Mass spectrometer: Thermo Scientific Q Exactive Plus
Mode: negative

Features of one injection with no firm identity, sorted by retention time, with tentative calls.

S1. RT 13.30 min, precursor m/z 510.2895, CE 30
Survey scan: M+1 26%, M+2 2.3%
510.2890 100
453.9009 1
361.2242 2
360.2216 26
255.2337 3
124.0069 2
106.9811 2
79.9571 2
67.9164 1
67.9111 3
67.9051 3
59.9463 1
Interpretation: Tentative formulas, best first: C27H44NO6S- 0.76. Top candidate: [M-H]- of C27H45NO6S. If C27H44NO6S-: peaks explained: 360.2216 C18H34NO4S-, 255.2337 C16H31O2-, 124.0069 C2H6NO3S-, 106.9811 C2H3O3S-. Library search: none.

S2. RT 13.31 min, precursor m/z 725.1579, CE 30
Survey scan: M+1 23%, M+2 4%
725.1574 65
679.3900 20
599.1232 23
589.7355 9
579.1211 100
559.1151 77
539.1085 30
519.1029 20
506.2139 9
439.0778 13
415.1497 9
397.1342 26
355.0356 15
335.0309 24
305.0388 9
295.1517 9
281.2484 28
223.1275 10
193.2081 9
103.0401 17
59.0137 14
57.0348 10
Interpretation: No confident formula. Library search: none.

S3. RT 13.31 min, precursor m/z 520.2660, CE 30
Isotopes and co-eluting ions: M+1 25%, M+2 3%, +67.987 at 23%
520.2662 9 C22H44NNaO9P- precursor
453.2806 7
452.2776 56 C21H43NO7P- (CHNaO2 lost)
362.3430 3
256.2368 5
255.2595 4
255.2325 100 C16H31O2-
246.1909 3
196.0377 11
162.0180 3
140.0116 5
118.1016 3
99.0197 3
84.0090 7 C3H2NO2-
78.9590 6 O3P-
Interpretation: Tentatively the lipid LPE 16:0 (C21H44NO7P, [M-H+HCOONa]-). This ion alone may not settle the call.

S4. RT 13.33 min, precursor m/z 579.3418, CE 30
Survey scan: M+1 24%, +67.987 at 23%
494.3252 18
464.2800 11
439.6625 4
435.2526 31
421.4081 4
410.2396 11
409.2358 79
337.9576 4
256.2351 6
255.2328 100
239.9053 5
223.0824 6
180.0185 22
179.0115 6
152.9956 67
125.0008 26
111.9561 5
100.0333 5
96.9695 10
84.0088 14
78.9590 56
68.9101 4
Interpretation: Tentative formulas, best first: C27H52N2O9P- 0.20. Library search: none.

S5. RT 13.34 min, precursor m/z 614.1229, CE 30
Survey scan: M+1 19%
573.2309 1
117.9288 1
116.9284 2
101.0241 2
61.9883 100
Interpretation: Tentative formulas, best first: C21H28NO20- 0.10. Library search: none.

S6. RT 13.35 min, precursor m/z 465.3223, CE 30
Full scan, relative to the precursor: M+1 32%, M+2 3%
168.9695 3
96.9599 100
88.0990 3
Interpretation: Tentative composition C27H45O6-.

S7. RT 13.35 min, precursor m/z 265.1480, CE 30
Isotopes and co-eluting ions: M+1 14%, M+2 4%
265.1475 100 C12H25O4S- precursor
192.4502 2
161.4699 1
146.2356 1
97.4411 3
97.4357 2
96.9599 58 HO4S-
68.7828 1
68.7796 4
67.6028 1
55.5641 1
Interpretation: Likely Dodecyl sulfate, CCCCCCCCCCCCOS(=O)(=O)O or a close isomer (C12H26O4S, [M-H]-). Class: Organic sulfuric acids and derivatives. A better scan would help confirm this.
Chance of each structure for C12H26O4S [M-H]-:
  Dodecyl sulfate, CCCCCCCCCCCCOS(=O)(=O)O (85%)
  not listed (15%)

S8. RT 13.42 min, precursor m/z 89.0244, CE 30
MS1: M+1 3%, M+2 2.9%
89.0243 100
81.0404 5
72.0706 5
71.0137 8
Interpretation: Likely formula C3H6O3 ([M-H]-, ion C3H5O3-).

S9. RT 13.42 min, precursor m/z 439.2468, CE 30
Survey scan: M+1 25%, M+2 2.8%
439.2465 100 C20H40O8P- precursor
422.1002 9
421.0995 54
421.0561 1
365.2095 3 C17H34O6P- (C3H6O2 lost)
347.2004 12
265.8260 2
240.1870 2
227.0323 3 C6H12O7P-
211.2068 18 C14H27O-
184.0113 2
173.9823 2
171.0061 5 C3H8O6P-
152.9958 65 C3H6O5P-
141.9637 2
96.9693 2
78.9590 35 O3P-
77.9663 2
Interpretation: Tentatively the lipid LPG O-14:1 (C20H41O8P, [M-H]-).

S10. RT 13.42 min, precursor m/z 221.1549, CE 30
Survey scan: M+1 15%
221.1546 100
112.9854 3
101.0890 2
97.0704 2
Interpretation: Tentative composition C14H21O2-.

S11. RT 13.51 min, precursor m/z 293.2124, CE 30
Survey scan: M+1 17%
293.2119 100 C18H29O3- precursor
249.2213 3 C17H29O- (CO2 lost)
236.1051 3
221.1545 3 C14H21O2- (C4H8O lost)
220.1463 2 C14H20O2-•
195.1386 3 C12H19O2- (C6H10O lost)
180.9704 3
180.9466 3
179.1067 2 C11H15O2-
167.1086 2 C10H15O2-
139.1125 1 C9H15O-
136.9806 3
113.0970 13 C7H13O-
99.9250 1
96.9599 3
59.0136 5 C2H3O2-
57.0344 1 C3H5O-
Interpretation: Likely the lipid FA 18:3;O (C18H30O3, [M-H]-). A better scan would help confirm this.

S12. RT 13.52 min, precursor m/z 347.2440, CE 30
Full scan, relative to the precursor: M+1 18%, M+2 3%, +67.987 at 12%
347.2440 100 C18H35O6- precursor
326.7392 3
155.1441 16 C10H19O-
101.0242 24 C4H5O3-
75.0084 3 C2H3O3-
72.9931 13 C2HO3-
68.8846 2
59.0138 2 C2H3O2-
Interpretation: Likely 2-[2-[2-(2-decoxyethoxy)ethoxy]ethoxy]acetic acid, CCCCCCCCCCOCCOCCOCCOCC(=O)O or a close isomer (C18H36O6, [M-H]-). Class: Carboxylic acids and derivatives.
Chance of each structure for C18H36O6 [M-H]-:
  2-[2-[2-(2-decoxyethoxy)ethoxy]ethoxy]acetic acid, CCCCCCCCCCOCCOCCOCCOCC(=O)O (70%)
  not listed (30%)

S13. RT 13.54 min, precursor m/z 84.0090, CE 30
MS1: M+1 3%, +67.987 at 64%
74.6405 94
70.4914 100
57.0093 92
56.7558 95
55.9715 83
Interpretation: Tentative composition C3H2NO2-. Possibly formed in the source. Some main peaks are unassigned, so the spectrum may be mixed.

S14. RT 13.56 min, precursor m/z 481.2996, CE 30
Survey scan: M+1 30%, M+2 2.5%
481.2980 100 C27H45O5S- precursor
464.8276 1
463.3404 1
417.1812 1
396.9323 1
315.9382 1
253.2173 1
249.7955 1
158.9406 1
149.0604 2
105.9671 1
96.9599 72 HO4S-
79.9573 1
79.9371 1
78.1125 1
Interpretation: [M-H]- of C27H46O5S; a weak lead is larsucosterol, CC(CCCC(C)(C)O)C1CCC2C3CC=C4CC(OS(=O)(=O)O)CCC4(C)C3CCC12C or something close to it. Class: Steroids and steroid derivatives.
Chance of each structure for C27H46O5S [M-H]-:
  larsucosterol, CC(CCCC(C)(C)O)C1CCC2C3CC=C4CC(OS(=O)(=O)O)CCC4(C)C3CCC12C (45%)
  CC(C)CCCC(C)C1CCC2C3CC4OC45CC(OS(=O)(=O)O)CCC5(C)C3CCC12C (7%)
  hydroxycholesterol 3-sulfate, CC(C)C(O)CCC(C)C1CCC2C3CC=C4CC(OS(=O)(=O)O)CCC4(C)C3CCC12C (5%)
  hydroxycholesterol 24-sulfate, CC(C)C(CCC(C)C1CCC2C3CC=C4CC(O)CCC4(C)C3CCC12C)OS(=O)(=O)O (4%)
  CC(C)CCCC(C)C1CCC2C3C(O)C=C4CC(OS(=O)(=O)O)CCC4(C)C3CCC12C (4%)
  not listed (35%)

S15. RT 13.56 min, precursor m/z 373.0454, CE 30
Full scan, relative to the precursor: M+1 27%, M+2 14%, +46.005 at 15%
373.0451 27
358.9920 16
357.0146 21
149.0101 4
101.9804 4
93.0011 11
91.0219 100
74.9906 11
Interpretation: Tentative formulas, best first: C14H18N2O4PS2- 0.17. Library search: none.

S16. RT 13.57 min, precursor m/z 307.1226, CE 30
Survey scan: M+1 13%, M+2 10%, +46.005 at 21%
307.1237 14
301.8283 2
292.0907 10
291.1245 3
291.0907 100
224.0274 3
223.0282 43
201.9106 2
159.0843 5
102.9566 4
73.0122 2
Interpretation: Tentative formulas, best first: C13H23O6S- 0.83. Top candidate: [M-H]- of C13H24O6S. If C13H23O6S-: fragment formulas: 291.0907 C12H19O6S-, 223.0282 C7H11O6S-, 159.0843 C8H15OS-. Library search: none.

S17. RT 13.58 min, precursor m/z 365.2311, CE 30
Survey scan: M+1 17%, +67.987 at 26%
365.2308 77 C19H34NaO5- precursor
319.2263 4
317.2104 2
298.2466 4
297.2433 100 C18H33O3- (CHNaO2 lost)
279.2334 2
207.1001 8 C10H16NaO3-
191.0081 2
185.9495 5
185.1180 34 C10H17O3-
183.1384 1
145.9832 2
141.9595 4
124.0014 2
97.9696 2
Interpretation: Tentatively the lipid FA 18:1;O (C18H34O3, [M-H+HCOONa]-). This ion alone may not settle the call.

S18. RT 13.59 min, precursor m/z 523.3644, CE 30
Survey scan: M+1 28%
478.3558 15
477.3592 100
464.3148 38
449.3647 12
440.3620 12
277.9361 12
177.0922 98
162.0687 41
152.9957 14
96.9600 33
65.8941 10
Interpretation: Losses from the precursor: CH2O2 to 477.3592. Tentative formulas, best first: C31H47N4O3- 0.09. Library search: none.

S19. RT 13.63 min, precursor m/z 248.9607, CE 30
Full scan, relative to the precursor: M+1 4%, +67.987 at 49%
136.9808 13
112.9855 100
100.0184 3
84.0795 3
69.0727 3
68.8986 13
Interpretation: Reads as inorganic or metal-containing ion.

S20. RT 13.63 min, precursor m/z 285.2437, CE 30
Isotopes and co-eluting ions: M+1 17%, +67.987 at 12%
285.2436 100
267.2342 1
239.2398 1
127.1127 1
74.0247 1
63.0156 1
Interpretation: Composition C17H33O3-; not identified further.

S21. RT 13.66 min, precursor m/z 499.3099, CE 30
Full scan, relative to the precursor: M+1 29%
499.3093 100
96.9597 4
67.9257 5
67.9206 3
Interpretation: Tentative composition C27H47O6S-. This ion alone may not settle the call.

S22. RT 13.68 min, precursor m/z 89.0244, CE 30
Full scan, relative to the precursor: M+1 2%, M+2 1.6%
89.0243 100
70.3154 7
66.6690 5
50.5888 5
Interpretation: Composition C3H5O3-; not identified further. A better scan would help confirm this.
